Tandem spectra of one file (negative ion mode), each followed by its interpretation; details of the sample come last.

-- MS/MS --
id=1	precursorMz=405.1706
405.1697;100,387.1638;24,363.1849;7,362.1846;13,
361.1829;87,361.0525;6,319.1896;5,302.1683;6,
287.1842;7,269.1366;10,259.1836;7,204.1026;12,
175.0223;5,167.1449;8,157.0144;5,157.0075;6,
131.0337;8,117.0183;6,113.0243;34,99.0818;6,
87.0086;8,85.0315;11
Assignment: Precursor loses CO2 to 361.1829. Ion formula probably C25H25O5-. Estimated probability 0.69. RT = 289 s Collision energy 15.
Possible structures for C25H26O5 [M-H]- (probability): Mammeisin, CC(C)=CCc1c(O)c(C(=O)CC(C)C)c(O)c2c(-c3ccccc3)cc(=O)oc12, p=7%; Erysubin E, CC(C)=CCc1cc2c(cc1O)OCC1(O)c3ccc4c(c3OC21)C=CC(C)(C)O4, p=3%; other, p=90%

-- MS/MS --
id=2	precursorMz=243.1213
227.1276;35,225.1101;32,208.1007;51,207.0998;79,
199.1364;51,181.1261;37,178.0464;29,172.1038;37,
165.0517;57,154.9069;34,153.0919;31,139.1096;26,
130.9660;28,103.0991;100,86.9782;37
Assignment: Precursor loses H2O to 225.1101, 2 H2O to 207.0998. Ion formula probably C12H19O5-. This scan alone may not settle the call. Some main peaks are unassigned, so the spectrum may be mixed. RT = 271 s Collision energy 15.

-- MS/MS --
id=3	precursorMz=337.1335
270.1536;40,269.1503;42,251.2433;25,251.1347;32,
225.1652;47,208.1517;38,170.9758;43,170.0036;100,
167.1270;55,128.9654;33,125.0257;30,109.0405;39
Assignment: Precursor loses C3H2O3 to 251.1347. RT = 282 s Collision energy 15.

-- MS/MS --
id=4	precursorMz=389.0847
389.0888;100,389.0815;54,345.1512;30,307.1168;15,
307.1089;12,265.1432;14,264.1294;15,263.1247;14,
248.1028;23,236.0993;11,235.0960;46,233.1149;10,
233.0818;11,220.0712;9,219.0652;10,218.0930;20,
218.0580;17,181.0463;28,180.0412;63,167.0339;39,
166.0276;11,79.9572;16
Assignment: Candidate ion formulas, none certain: C15H21N2O6S2-, score 0.18. RT = 287 s Collision energy 15.

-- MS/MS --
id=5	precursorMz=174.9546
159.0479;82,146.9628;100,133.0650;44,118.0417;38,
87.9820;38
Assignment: Reads as inorganic or metal-containing ion. This scan alone may not settle the call. Estimated probability 0.78. RT = 263 s Collision energy 15.

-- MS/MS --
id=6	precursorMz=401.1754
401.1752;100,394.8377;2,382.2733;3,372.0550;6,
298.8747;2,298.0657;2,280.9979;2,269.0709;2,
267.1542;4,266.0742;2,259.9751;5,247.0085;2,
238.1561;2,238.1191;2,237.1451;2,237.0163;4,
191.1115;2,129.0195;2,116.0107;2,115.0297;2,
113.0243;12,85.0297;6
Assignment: No confident match or formula. RT = 254 s Collision energy 15.

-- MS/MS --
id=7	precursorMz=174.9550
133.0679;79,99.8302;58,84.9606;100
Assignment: Reads as inorganic or metal-containing ion. This scan alone may not settle the call. Estimated probability 0.78. RT = 294 s Collision energy 15.

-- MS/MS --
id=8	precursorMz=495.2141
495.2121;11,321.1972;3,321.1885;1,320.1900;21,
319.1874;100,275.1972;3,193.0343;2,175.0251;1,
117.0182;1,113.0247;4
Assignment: Ion formula probably C25H33O10-. The selected precursor is its M+2 isotope peak. RT = 278 s Collision energy 15.

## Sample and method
Acquired on: Waters SYNAPT G2-S
